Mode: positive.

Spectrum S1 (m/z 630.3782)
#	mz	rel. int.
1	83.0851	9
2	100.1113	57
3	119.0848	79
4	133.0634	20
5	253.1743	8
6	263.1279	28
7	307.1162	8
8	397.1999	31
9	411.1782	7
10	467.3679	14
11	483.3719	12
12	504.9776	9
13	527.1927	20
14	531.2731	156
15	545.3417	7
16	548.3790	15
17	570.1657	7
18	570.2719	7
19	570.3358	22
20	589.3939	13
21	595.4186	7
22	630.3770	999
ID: By mass alone: 119.0848 C9H11+, 100.1113 C6H14N+, 83.0851 C6H11+. No confident formula. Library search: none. Eluted at 132 s.

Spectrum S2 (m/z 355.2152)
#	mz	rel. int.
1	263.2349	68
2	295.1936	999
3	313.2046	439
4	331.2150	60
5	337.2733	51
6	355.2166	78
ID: Mass differences fit C2H2O to 313.2046, C2H4O2 to 295.1936. No confident formula. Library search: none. Eluted at 133 s.

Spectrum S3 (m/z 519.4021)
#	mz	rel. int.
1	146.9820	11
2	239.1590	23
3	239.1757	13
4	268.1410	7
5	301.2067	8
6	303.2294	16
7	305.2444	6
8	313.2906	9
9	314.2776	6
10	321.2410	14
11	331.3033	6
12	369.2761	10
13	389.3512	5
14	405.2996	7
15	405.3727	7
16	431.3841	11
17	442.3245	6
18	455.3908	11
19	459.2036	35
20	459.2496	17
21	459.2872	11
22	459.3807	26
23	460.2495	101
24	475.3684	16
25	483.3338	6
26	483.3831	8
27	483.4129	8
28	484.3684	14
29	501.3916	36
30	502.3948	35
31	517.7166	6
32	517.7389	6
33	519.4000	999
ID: Mass differences fit H2O to 501.3916, C2H4O2 to 459.3807. No confident formula. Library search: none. Eluted at 134 s.

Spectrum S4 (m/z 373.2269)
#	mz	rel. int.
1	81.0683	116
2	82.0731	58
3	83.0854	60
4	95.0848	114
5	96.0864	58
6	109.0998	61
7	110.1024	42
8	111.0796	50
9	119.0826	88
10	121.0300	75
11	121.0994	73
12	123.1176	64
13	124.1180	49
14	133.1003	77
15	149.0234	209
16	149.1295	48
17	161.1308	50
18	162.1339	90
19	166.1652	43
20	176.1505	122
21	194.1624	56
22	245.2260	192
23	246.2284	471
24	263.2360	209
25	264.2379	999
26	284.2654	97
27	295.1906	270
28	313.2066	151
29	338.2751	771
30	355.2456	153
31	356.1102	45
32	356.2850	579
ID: By mass alone: 133.1003 C10H13+, 95.0848 C7H11+, 83.0854 C6H11+. No confident formula. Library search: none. Eluted at 135 s.

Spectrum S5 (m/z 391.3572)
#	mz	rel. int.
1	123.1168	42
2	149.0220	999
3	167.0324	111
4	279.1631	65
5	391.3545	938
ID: Tentative composition C26H47O2+. May be an in-source fragment. Eluted at 138 s.

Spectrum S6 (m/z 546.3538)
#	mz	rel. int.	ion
1	146.9807	92	C2H5NaO4P+
2	341.3046	118	C21H41O3+
3	487.2789	421	C23H45NaO7P+ (C3H9N lost)
4	546.3525	999	C26H54NNaO7P+ precursor
ID: Tentatively the lipid LPC 18:0 (C26H54NO7P, [M+Na]+). (p = 0.63). Eluted at 139 s.

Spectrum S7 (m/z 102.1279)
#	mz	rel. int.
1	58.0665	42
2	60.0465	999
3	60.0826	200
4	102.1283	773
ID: Tentative composition C6H16N+. Eluted at 143 s.

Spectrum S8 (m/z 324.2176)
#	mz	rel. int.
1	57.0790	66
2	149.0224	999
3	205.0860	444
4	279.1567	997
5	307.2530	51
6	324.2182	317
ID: Candidate ion formulas, none certain: C18H30NO4+ 0.62. Top candidate: [M+H]+ of C18H29NO4. Under C18H30NO4+: main product ions: 279.1567 C16H23O4+, 149.0224 C8H5O3+. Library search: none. Eluted at 143 s.

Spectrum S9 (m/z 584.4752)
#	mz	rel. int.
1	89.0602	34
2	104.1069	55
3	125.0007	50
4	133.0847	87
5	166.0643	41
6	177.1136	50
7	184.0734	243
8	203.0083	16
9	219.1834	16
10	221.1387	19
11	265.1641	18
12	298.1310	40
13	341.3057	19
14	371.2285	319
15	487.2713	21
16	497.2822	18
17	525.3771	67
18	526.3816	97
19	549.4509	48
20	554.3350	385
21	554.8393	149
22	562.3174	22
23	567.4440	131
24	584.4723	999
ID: Mass differences fit NH3 to 567.4440. By mass alone: 104.1069 C5H14NO+, 89.0602 C4H9O2+. No confident formula. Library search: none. Eluted at 144 s.

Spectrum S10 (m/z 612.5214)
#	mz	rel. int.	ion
1	279.2322	137	C18H31O2+
2	297.2399	58	C18H33O3+
3	315.2513	88	C18H35O4+
4	391.3556	118	C26H47O2+
5	405.3712	135	C27H49O2+
6	421.3639	55	C27H49O3+ (C9H21NO3 lost)
7	435.3457	264
8	449.2594	158
9	525.3751	177
10	541.4656	97
11	552.3593	141
12	559.4714	519	C36H63O4+ (2 H2O + NH3 lost)
13	577.4825	999	C36H65O5+ (H2O + NH3 lost)
14	595.4926	815	C36H67O6+ (NH3 lost)
15	612.5159	156	C36H70NO6+ precursor
ID: C36H70NO6+; most likely C36H66O6 as [M+NH4]+. No structure assigned. (p = 0.85). Eluted at 144 s.

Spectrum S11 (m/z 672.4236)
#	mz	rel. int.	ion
1	459.2776	19
2	489.3545	305
3	612.4782	17
4	613.3467	360	C30H55NaO9P+ (C3H9N lost)
5	655.3334	46
6	655.4985	39
7	672.4211	999	C33H64NNaO9P+ precursor
ID: Tentative composition C33H64NNaO9P+. (p = 0.65). Eluted at 144 s.

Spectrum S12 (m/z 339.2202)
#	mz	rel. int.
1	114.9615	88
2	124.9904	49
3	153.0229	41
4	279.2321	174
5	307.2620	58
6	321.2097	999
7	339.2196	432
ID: Mass differences fit H2O to 321.2097. Candidate ion formulas, none certain: C18H32N2O2P+ 0.15; C16H35O5S+ 0.10. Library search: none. Eluted at 146 s.

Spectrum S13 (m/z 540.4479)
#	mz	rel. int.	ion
1	89.0599	60
2	133.0853	112
3	177.1103	79
4	327.2014	542	C14H31O8+
5	459.4194	66
6	469.4039	50
7	480.2046	71
8	487.4148	91
9	498.2134	52
10	505.4218	136
11	523.4197	232	C28H59O8+ (NH3 lost)
12	540.4459	999	C28H62NO8+ precursor
ID: C28H62NO8+; most likely C28H58O8 as [M+NH4]+. No structure assigned. This scan alone may not settle the call. (p = 0.76). Eluted at 146 s.
Possible structures for C28H58O8 [M+NH4]+ (probability): CCCCCCCCCCCCCCOCCOCCOCCOCCOCCOCCOCCO 30% | CCCCCCCCCCCCC(C)OCCOCCOCCOCCOCCOCCOCCO (in silico) 4% | something else 66%

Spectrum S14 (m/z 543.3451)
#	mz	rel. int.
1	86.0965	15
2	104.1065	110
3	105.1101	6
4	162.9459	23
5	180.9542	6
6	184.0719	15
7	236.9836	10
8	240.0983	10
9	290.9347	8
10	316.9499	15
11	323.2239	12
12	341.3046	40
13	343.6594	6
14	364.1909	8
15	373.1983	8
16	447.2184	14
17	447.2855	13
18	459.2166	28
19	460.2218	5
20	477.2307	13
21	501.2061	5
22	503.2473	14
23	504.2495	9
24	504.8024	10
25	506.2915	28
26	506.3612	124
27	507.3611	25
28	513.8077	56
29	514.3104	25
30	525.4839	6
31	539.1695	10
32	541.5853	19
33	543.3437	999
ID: By mass alone: 104.1065 C5H14NO+, 86.0965 C5H12N+. Possible markers: 104.1065 (choline). No confident formula. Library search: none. Eluted at 146 s.

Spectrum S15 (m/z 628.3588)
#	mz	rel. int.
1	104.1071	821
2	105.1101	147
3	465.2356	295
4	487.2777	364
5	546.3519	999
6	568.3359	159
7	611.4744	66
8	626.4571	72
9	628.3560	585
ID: Mass differences fit C2H4O2 to 568.3359. By mass alone: 104.1071 C5H14NO+. Possible markers: 104.1071 (choline). No confident formula. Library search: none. Eluted at 147 s.

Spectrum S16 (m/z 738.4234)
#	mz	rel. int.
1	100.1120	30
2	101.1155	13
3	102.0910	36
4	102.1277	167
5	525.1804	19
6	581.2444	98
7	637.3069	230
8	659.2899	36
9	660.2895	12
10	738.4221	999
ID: By mass alone: 102.1277 C6H16N+, 100.1120 C6H14N+. Candidate ion formulas, none certain: C35H64NO15+ 0.19. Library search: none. Eluted at 157 s.

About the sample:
Organism or sample type: Homo sapiens
Preparation in this study: Serum lipid extraction.
This injection: material: serum; method: LC-QTOF positive mode; clinical group: benign multiple sclerosis
Study: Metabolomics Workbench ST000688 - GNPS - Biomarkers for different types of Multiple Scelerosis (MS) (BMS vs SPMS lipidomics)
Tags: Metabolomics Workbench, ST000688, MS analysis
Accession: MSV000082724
